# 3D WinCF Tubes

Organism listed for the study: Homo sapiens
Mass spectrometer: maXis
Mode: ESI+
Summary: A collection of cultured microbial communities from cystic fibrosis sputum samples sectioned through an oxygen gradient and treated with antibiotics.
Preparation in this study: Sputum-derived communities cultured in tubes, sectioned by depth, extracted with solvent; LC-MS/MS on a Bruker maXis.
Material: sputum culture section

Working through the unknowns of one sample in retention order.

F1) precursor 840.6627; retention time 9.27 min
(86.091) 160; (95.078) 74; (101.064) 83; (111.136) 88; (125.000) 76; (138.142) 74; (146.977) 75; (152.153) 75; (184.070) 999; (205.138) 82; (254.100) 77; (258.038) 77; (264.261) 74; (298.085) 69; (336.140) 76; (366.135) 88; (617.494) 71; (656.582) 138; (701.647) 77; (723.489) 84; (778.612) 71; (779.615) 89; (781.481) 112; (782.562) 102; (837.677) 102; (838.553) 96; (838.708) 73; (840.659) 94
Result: Best ion formula, uncertain: C48H92N2O7P+. The selected precursor is its M+1 isotope peak.

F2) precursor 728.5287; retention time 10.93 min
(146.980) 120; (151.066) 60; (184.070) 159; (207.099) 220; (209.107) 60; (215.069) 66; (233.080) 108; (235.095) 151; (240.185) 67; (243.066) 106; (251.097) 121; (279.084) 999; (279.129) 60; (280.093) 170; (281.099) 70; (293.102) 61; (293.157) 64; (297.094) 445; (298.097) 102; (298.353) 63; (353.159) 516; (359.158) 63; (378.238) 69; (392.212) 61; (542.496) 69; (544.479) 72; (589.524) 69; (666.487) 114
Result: Formula candidates: C38H75NNaO10+, score 0.12.

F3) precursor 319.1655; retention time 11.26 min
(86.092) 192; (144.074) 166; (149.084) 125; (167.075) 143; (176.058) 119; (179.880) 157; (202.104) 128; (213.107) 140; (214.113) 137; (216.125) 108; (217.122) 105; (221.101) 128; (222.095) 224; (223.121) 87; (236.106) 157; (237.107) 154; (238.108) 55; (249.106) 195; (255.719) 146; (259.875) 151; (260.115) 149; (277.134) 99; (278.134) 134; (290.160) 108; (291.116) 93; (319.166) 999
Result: Best ion formula, uncertain: C20H24NaO2+. This ion alone may not settle the call. Some main peaks are unassigned, so the spectrum may be mixed.

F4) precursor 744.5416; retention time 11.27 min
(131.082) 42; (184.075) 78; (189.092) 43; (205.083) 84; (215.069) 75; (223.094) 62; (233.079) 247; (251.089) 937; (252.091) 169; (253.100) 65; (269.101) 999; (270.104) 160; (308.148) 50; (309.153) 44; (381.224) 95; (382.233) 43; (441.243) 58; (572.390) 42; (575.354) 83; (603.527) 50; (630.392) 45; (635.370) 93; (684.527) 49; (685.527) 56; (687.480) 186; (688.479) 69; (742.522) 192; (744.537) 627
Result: Formula candidates: C44H74NO8+, score 0.37.
